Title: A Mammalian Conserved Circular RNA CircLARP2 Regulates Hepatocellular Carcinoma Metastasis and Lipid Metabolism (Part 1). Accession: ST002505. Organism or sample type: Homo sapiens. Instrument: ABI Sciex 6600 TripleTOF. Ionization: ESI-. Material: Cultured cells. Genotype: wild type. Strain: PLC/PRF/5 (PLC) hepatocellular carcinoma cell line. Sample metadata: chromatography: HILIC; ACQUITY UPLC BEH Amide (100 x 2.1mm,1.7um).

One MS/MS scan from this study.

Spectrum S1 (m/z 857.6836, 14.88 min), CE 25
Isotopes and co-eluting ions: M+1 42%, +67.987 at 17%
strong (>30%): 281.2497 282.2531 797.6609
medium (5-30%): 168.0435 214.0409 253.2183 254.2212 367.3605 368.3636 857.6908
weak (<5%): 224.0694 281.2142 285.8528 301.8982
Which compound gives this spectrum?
Tentative composition C49H95NO8P-. The selected precursor is its M+1 isotope peak.
